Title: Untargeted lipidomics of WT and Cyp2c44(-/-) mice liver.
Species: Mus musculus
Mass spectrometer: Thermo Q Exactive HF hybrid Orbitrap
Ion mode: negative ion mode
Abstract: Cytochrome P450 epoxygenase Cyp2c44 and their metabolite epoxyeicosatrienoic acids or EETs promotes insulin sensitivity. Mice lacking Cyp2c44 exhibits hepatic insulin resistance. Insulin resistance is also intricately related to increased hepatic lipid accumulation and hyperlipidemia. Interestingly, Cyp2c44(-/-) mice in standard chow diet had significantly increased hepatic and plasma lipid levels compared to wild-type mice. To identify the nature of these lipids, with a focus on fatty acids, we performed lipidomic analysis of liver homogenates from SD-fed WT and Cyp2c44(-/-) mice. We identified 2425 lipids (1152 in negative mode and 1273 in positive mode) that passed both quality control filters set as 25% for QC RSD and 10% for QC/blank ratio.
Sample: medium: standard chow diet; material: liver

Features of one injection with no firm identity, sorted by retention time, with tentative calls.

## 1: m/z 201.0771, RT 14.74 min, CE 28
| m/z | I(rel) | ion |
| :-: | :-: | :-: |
| 57.0350 | 2154 | C3H5O- |
| 59.0140 | 4035 | C2H3O2- |
| 73.0289 | 1115 | C3H5O2- |
| 85.0297 | 1235 | C4H5O2- |
| 87.0089 | 9999 | C3H3O3- |
| 97.0413 | 1646 |  |
| 99.0458 | 1131 | C5H7O2- |
| 103.0043 | 1891 | C3H3O4- (C6H10O lost) |
| 113.0613 | 3100 | C6H9O2- (C3H4O3 lost) |
| 139.0769 | 1094 | C8H11O2- (CH2O3 lost) |
| 139.1134 | 4546 |  |
| 155.1446 | 1345 |  |
| 183.1031 | 2272 |  |
| 201.0776 | 6343 | C9H13O5- (precursor) |
Call: Ion formula probably C9H13O5-. Estimated probability 0.85. The spectrum may be mixed.

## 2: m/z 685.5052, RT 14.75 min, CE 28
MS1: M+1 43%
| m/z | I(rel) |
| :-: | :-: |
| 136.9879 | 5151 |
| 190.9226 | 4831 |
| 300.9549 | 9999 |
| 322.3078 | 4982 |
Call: Reads as inorganic or metal-containing ion. Estimated probability 0.65.

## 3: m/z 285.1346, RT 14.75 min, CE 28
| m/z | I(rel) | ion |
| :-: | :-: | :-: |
| 52.9620 | 2746 |  |
| 57.0348 | 4213 | C3H5O- |
| 59.0142 | 9999 | C2H3O2- |
| 87.0089 | 7020 | C3H3O3- |
| 103.0404 | 3633 | C4H7O3- |
| 211.1346 | 4706 | C12H19O3- (C2H2O3 lost) |
| 267.1962 | 5105 |  |
| 285.1349 | 9401 | C14H21O6- (precursor) |
Call: Ion formula probably C14H21O6-. Estimated probability 0.57. The spectrum may be mixed.

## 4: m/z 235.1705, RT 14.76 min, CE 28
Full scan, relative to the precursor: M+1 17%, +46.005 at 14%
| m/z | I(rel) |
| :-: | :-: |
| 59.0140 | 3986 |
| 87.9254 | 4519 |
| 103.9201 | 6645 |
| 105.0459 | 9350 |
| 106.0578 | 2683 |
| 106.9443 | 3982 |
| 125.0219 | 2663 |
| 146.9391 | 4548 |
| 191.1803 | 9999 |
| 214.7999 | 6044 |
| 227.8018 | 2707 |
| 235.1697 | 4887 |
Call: Ion formula probably C15H23O2-. Some main peaks are unassigned, so the spectrum may be mixed.

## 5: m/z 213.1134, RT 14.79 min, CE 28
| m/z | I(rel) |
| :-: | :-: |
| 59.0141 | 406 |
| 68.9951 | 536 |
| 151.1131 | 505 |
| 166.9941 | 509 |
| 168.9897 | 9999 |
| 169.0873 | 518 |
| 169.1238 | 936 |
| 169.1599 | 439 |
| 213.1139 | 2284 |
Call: Composition C11H17O4-; not identified further. Some main peaks are unassigned, so the spectrum may be mixed. The spectrum may be mixed.

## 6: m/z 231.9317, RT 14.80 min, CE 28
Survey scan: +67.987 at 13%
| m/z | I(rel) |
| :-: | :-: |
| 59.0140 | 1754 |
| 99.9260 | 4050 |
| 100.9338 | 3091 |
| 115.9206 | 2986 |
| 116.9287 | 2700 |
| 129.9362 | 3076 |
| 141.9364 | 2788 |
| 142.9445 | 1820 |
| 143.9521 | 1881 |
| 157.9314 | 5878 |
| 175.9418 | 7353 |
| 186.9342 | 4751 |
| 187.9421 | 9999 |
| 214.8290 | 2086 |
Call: Reads as inorganic or metal-containing ion. Estimated probability 0.80.

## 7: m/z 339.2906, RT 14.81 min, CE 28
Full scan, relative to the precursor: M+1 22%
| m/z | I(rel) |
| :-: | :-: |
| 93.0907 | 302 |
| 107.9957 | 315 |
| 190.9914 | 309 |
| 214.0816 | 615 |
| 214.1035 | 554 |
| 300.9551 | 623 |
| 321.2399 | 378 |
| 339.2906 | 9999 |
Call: Ion formula probably C21H39O3-. This scan alone may not settle the call.

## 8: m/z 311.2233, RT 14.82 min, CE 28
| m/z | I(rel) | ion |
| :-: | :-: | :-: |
| 59.0143 | 481 | C2H3O2- |
| 119.9814 | 398 |  |
| 139.1130 | 405 | C9H15O- |
| 171.1031 | 515 | C9H15O3- |
| 174.9565 | 2009 |  |
| 267.2320 | 505 |  |
| 293.2124 | 2131 | C18H29O3- (H2O lost) |
| 300.9572 | 561 |  |
| 311.2225 | 9999 | C18H31O4- (precursor) |
Call: A weak lead: FA 18:2;O2, C18H32O4, [M-H]-. Estimated probability 0.58. The spectrum may be mixed.

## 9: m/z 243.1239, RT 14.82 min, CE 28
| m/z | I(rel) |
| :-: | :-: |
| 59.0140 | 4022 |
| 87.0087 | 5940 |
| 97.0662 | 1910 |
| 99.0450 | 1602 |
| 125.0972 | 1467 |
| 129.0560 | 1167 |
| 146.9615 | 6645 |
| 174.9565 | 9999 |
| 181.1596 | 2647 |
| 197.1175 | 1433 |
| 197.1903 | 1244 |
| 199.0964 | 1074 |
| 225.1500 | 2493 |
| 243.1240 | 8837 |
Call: Ion formula probably C12H19O5-. The spectrum may be mixed.

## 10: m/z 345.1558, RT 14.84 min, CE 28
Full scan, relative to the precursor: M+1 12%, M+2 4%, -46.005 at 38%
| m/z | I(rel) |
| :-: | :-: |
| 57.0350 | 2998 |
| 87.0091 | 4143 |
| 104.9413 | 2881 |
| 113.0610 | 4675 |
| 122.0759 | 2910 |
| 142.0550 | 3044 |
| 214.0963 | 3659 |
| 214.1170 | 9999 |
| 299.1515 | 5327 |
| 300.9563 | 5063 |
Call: Ion formula probably C16H25O8-. This scan alone may not settle the call. Some main peaks are unassigned, so the spectrum may be mixed.

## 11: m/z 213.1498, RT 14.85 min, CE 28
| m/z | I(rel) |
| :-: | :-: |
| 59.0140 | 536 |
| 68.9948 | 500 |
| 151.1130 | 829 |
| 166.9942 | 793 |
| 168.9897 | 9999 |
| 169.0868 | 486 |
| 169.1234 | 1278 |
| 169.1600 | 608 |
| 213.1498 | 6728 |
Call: Composition C12H21O3-; not identified further. The spectrum may be mixed.

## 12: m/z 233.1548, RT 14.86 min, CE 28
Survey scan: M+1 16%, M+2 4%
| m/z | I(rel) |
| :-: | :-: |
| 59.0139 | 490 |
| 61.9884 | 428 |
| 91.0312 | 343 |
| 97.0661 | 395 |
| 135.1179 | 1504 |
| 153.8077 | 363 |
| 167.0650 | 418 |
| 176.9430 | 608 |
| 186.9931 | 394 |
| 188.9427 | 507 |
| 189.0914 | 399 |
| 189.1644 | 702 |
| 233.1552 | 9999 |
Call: Composition C15H21O2-; not identified further.

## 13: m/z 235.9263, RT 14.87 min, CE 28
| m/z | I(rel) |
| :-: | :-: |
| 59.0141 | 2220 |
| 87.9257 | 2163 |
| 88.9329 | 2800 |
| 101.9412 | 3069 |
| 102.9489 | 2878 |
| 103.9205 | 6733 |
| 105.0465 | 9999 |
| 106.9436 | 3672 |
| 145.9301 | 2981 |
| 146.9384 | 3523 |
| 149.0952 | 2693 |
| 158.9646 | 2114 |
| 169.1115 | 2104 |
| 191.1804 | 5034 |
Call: Reads as inorganic or metal-containing ion. Estimated probability 0.80. The spectrum may be mixed.

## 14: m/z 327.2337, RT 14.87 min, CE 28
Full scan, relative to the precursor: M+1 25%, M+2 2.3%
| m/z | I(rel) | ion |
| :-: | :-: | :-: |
| 59.0141 | 1429 | C2H3O2- |
| 217.1814 | 231 |  |
| 229.1961 | 630 | C17H25- (C5H6O2 lost) |
| 281.2492 | 5678 |  |
| 282.2524 | 372 |  |
| 283.2438 | 4443 | C21H31- (CO2 lost) |
| 284.2468 | 397 |  |
| 327.2334 | 9999 | C22H31O2- (precursor) |
Call: Composition C22H31O2-; not identified further. Estimated probability 0.99.

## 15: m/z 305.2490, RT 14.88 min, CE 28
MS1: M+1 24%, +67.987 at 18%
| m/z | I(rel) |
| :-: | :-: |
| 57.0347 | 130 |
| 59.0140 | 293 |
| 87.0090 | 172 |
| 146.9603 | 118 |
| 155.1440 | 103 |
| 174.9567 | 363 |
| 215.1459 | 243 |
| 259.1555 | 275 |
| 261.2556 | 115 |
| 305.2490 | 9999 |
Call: Composition C20H33O2-; not identified further.

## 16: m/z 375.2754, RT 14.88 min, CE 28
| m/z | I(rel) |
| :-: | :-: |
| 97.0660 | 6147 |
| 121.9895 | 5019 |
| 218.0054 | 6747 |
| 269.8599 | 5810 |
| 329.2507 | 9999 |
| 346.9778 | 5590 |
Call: Ion formula probably C20H39O6-. Some main peaks are unassigned, so the spectrum may be mixed. The spectrum may be mixed.

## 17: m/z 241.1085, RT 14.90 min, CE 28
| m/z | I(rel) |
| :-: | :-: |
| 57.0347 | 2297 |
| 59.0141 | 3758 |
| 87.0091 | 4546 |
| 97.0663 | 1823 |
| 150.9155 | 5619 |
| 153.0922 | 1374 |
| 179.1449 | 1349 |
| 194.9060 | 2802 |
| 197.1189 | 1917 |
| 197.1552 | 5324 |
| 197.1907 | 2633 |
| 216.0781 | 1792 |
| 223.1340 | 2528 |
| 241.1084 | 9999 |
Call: Ion formula probably C12H17O5-. The spectrum may be mixed.

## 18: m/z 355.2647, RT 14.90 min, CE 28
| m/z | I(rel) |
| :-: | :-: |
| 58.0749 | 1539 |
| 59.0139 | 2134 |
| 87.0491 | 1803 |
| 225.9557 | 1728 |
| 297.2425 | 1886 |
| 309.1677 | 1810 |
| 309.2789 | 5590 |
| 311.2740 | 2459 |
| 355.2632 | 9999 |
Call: Ion formula probably C24H35O2-. This scan alone may not settle the call. The spectrum may be mixed.

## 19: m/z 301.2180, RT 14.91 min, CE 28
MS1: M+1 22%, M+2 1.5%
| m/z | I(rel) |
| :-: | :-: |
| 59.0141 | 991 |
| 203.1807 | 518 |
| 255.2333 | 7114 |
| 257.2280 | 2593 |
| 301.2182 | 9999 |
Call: Composition C20H29O2-; not identified further.

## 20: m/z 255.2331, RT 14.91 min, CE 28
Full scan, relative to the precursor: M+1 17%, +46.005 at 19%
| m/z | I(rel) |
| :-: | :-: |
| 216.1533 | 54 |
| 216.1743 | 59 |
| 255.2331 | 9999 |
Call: Composition C16H31O2-; not identified further. This scan alone may not settle the call.

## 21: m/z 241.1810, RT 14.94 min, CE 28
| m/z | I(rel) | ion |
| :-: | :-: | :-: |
| 57.0348 | 788 | C3H5O- |
| 59.0142 | 989 | C2H3O2- |
| 87.0089 | 1825 | C3H3O3- |
| 97.0664 | 662 | C6H9O- |
| 139.0770 | 682 | C8H11O2- |
| 150.9156 | 1872 |  |
| 153.0929 | 478 | C9H13O2- (C5H12O lost) |
| 194.9051 | 1119 |  |
| 197.1188 | 492 | C11H17O3- (C3H8 lost) |
| 197.1556 | 1777 | C12H21O2- (C2H4O lost) |
| 197.1913 | 832 | C13H25O- (CO2 lost) |
| 212.9158 | 652 |  |
| 215.7619 | 534 |  |
| 241.1810 | 9999 | C14H25O3- (precursor) |
Call: Ion formula probably C14H25O3-. Estimated probability 0.50. The spectrum may be mixed.
Ranked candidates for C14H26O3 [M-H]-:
  Menthyl (R,S)-3-hydroxybutyrate, CC(O)CC(=O)OC1CC(C)CCC1C(C)C (0.30)
  none of these (0.70)

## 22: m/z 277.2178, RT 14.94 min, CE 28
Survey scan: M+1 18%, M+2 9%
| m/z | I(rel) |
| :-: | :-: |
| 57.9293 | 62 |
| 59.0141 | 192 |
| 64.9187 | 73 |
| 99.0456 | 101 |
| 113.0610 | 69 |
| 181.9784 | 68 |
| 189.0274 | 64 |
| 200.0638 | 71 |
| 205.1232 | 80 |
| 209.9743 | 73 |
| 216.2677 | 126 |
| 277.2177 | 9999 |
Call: Likely formula C18H30O2 ([M-H]-, ion C18H29O2-).

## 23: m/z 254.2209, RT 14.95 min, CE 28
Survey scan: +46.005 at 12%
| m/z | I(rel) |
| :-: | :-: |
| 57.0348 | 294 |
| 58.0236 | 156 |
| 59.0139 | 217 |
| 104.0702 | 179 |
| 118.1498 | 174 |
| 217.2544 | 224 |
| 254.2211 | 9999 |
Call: Ion formula probably C16H29O2-. The selected precursor is its M+1 isotope peak.

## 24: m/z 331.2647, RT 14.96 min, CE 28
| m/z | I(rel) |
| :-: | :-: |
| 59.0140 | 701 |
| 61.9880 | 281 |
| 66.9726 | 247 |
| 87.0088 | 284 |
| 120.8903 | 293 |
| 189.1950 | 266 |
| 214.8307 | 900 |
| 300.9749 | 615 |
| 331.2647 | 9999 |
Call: Ion formula probably C22H35O2-. This scan alone may not settle the call. The spectrum may be mixed.

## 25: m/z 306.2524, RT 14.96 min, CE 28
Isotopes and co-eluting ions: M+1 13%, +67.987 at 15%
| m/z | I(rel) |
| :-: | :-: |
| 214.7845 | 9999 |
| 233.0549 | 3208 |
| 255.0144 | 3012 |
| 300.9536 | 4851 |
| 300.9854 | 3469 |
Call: Composition C20H33O2-; not identified further. The selected precursor is its M+1 isotope peak.

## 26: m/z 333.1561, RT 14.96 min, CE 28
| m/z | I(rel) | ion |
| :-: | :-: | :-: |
| 57.0346 | 4373 | C3H5O- |
| 68.0124 | 4494 |  |
| 99.0455 | 9999 | C5H7O2- |
| 113.0609 | 3936 | C6H9O2- |
| 208.9890 | 3487 |  |
| 211.1198 | 3782 | C8H19O6- |
| 300.9571 | 7635 |  |
Call: Ion formula probably C15H25O8-. Estimated probability 0.68. The spectrum may be mixed.

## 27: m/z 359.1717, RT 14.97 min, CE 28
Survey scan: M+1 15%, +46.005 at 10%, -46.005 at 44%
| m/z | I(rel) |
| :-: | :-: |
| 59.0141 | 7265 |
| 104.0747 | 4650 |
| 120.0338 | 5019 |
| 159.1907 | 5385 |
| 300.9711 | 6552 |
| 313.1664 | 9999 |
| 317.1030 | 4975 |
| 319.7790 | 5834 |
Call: Ion formula probably C17H27O8-. Some main peaks are unassigned, so the spectrum may be mixed.

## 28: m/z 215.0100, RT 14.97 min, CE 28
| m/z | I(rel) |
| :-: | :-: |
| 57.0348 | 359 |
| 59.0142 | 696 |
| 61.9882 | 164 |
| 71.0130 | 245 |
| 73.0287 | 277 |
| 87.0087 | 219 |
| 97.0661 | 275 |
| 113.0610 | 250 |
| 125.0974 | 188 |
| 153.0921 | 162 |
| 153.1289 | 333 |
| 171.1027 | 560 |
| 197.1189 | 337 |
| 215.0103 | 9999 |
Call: Low-mass fragments fit 87.0087 C3H3O3-, 59.0142 C2H3O2-, 57.0348 C3H5O-. The spectrum may be mixed.

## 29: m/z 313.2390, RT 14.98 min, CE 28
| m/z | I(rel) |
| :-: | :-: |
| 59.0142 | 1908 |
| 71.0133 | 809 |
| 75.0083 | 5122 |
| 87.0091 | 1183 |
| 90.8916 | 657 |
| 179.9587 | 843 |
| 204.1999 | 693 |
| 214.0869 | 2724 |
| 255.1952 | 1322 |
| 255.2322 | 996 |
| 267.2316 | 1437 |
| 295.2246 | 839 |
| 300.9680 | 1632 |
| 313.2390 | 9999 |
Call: Composition C18H33O4-; not identified further. The spectrum may be mixed.

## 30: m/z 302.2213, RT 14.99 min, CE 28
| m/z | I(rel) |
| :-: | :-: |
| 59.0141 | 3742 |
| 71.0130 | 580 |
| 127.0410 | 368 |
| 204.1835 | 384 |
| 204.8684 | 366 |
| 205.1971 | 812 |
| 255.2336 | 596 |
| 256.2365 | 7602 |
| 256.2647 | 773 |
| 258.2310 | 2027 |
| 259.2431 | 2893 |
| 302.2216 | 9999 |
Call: Composition C20H29O2-; not identified further. The selected precursor is its M+1 isotope peak.
